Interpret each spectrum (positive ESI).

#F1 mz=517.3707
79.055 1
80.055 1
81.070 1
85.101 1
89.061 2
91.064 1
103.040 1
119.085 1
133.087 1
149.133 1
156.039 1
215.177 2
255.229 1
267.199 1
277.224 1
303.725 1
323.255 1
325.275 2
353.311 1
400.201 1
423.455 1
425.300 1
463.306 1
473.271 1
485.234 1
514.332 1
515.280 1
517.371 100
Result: The ion is C26H54NaO8+. This ion alone may not settle the call. RT 4.8 min.

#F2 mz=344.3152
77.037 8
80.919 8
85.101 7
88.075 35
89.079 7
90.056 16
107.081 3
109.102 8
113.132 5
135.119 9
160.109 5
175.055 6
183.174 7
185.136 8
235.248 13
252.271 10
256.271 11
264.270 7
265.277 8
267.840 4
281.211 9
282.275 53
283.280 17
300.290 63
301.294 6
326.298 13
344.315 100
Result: The ion is C20H42NO3+. RT 5.4 min.

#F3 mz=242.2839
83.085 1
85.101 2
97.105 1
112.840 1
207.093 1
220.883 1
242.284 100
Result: The ion is C16H36N+. RT 5.7 min.

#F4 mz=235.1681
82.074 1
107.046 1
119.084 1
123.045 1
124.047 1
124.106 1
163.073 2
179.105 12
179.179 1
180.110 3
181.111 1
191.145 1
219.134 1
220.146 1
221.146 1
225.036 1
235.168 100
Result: The ion is C15H23O2+. This scan alone may not settle the call. RT 4.7 min.

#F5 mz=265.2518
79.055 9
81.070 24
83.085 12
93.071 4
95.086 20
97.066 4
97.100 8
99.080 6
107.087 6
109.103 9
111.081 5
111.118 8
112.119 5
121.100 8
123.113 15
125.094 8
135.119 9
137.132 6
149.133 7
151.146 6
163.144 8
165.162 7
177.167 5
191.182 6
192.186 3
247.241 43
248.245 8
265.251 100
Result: A weak lead: FA 18:1, C18H34O2, [M+H-H2O]+. This scan alone may not settle the call. RT 5.1 min.
Annotated peaks: m/z 265.251 C18H33O+ (precursor) | m/z 247.241 C18H31+ | m/z 165.162 C12H21+ | m/z 149.133 C11H17+ | m/z 137.132 C10H17+ | m/z 121.100 C9H13+ | m/z 111.081 C7H11O+ | m/z 99.080 C6H11O+ | m/z 97.100 C7H13+ | m/z 95.086 C7H11+ | m/z 93.071 C7H9+ | m/z 83.085 C6H11+ | m/z 81.070 C6H9+

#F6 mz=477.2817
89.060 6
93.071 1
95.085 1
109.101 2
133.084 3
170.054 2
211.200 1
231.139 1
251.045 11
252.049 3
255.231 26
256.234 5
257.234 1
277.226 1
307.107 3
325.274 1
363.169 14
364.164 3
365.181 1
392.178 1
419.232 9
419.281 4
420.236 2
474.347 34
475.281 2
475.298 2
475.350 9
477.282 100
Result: By mass alone: 109.101 C8H13+, 89.060 C4H9O2+. Commonly read as 89.060 (polyethylene glycol unit), though other structures fit. No confident formula. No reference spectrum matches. RT 4.8 min.

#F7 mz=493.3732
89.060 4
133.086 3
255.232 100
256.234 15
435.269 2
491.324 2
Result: Tentatively CCCCCCCCCCCCCC(=O)OCCOCCOCCOCCOCCOCCO or a related isomer (C26H52O8, [M+H]+). Class: Fatty Acyls. RT 5.2 min.
Ranked candidates for C26H52O8 [M+H]+: CCCCCCCCCCCCCC(=O)OCCOCCOCCOCCOCCOCCO, p=68% | something else, p=32%
Annotated peaks: m/z 255.232 C16H31O2+ | m/z 89.060 C4H9O2+

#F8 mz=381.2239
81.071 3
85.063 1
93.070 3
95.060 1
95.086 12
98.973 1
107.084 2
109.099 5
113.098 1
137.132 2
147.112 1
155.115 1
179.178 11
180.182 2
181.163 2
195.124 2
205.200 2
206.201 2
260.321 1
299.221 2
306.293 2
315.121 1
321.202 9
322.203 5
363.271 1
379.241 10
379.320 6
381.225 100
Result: Ion formula probably C19H34NaO6+. This scan alone may not settle the call. RT 4.9 min.

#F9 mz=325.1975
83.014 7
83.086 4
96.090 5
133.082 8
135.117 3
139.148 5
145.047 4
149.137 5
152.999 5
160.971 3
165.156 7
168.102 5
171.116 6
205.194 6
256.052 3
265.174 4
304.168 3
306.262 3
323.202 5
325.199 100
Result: The ion is C16H30NaO5+. This ion alone may not settle the call. RT 4.8 min.

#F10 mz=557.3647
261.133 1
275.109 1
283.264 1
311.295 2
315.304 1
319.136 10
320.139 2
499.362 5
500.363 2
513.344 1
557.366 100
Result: Likely CCCCCCCCCCCCCCCC(=O)OCCOCCOCCOCCOCCOCC(=O)O or a close isomer (C28H54O9, [M+Na]+). Class: Carboxylic acids and derivatives. RT 5.9 min.
Ranked candidates for C28H54O9 [M+Na]+: CCCCCCCCCCCCCCCC(=O)OCCOCCOCCOCCOCCOCC(=O)O, p=74% | something else, p=26%
Annotated peaks: m/z 557.366 C28H54NaO9+ (precursor) | m/z 499.362 C28H51O7+ | m/z 319.136 C12H24NaO8+ | m/z 275.109 C10H20NaO7+ | m/z 261.133 C12H21O6+

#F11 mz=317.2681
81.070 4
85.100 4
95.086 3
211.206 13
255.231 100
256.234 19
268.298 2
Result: Likely 2-(2-hydroxyethoxy)ethyl tetradecanoate, CCCCCCCCCCCCCC(=O)OCCOCCO or a close isomer (C18H36O4, [M+H]+). Class: Fatty Acyls. This scan alone may not settle the call. RT 5.6 min.
Ranked candidates for C18H36O4 [M+H]+: 2-(2-hydroxyethoxy)ethyl tetradecanoate, CCCCCCCCCCCCCC(=O)OCCOCCO, p=70% | something else, p=30%
Annotated peaks: m/z 255.231 C16H31O2+ | m/z 85.100 C6H13+ | m/z 81.070 C6H9+

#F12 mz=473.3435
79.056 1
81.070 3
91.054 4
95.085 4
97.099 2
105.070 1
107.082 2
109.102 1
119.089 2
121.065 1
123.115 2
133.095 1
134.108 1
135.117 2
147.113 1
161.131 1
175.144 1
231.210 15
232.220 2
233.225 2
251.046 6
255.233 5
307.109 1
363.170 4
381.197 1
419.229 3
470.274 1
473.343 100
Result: Tentatively Hexaethylene glycol monododecyl ether, CCCCCCCCCCCCOCCOCCOCCOCCOCCOCCO or a related isomer (C24H50O7, [M+Na]+). This ion alone may not settle the call. RT 4.8 min.
Annotated peaks: m/z 473.343 C24H50NaO7+ (precursor) | m/z 233.225 C17H29+ | m/z 231.210 C17H27+ | m/z 161.131 C12H17+ | m/z 135.117 C10H15+ | m/z 121.065 C8H9O+ | m/z 105.070 C8H9+ | m/z 95.085 C7H11+ | m/z 91.054 C7H7+ | m/z 81.070 C6H9+

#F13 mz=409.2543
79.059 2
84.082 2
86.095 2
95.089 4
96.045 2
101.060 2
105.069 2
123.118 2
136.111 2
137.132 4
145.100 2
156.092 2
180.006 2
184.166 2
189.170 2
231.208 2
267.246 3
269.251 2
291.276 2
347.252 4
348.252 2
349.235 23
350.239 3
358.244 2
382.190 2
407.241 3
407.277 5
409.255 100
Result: Ion formula probably C21H38NaO6+. RT 5.2 min.
Annotated peaks: m/z 409.255 C21H38NaO6+ (precursor) | m/z 349.235 C19H34NaO4+ | m/z 145.100 C11H13+ | m/z 137.132 C10H17+ | m/z 105.069 C8H9+ | m/z 101.060 C5H9O2+

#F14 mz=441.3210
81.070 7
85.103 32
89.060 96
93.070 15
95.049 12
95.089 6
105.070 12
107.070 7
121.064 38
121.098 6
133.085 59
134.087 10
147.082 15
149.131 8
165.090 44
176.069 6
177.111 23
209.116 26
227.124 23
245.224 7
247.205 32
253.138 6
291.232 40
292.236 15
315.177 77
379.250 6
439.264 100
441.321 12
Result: Ion C25H45O6+, likely [M+H]+ of C25H44O6; structure open. Class: Benzene and substituted derivatives. This scan alone may not settle the call. RT 4.8 min.
Ranked candidates for C25H44O6 [M+H]+: CCCCCCC(C)(C)c1ccc(OCCOCCOCCOCCOCCO)cc1, p=21% | CCCCCCCCCc1ccc(OCCOCCOCCOCCOCCO)cc1, p=20% | something else, p=59%
Annotated peaks: m/z 441.321 C25H45O6+ (precursor) | m/z 291.232 C19H31O2+ | m/z 247.205 C17H27O+ | m/z 209.116 C12H17O3+ | m/z 165.090 C10H13O2+ | m/z 121.064 C8H9O+ | m/z 107.070 C4H11O3+ | m/z 105.070 C8H9+ | m/z 95.049 C6H7O+ | m/z 93.070 C7H9+ | m/z 81.070 C6H9+

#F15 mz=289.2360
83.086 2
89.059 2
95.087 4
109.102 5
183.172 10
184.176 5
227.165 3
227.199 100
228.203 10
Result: Formula candidates: C16H33O4+ (35% of fragment height). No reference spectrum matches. RT 4.8 min.

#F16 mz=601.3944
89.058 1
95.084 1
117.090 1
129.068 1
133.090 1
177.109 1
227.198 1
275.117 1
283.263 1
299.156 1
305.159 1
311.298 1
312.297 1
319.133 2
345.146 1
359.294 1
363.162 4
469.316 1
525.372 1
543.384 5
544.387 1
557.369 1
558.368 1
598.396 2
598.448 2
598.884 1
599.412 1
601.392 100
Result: Ion formula probably C30H58NaO10+. This scan alone may not settle the call. RT 5.8 min.

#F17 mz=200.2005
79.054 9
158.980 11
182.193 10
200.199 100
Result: Ion formula probably C12H26NO+. RT 5.5 min.

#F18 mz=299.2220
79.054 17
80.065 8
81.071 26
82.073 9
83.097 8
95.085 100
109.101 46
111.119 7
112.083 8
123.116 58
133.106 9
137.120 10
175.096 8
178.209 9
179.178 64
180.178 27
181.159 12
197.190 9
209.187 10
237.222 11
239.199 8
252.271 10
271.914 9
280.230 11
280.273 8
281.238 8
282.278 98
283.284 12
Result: Ion formula probably C17H31O4+. This scan alone may not settle the call. RT 4.9 min.

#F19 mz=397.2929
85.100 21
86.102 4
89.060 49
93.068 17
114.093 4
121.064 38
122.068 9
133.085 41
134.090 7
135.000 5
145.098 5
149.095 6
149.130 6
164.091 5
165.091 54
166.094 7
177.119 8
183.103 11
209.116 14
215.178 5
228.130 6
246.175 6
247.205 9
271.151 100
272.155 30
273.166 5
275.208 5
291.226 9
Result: Ion formula probably C23H41O5+. This scan alone may not settle the call. RT 4.9 min.
Annotated peaks: m/z 247.205 C17H27O+ | m/z 215.178 C16H23+ | m/z 209.116 C12H17O3+ | m/z 165.091 C10H13O2+ | m/z 149.095 C10H13O+ | m/z 121.064 C8H9O+ | m/z 85.100 C6H13+

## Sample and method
Organism or sample type: Homo sapiens
Instrument: maXis
Sample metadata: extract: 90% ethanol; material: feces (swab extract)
Project: AMG 500 09202016
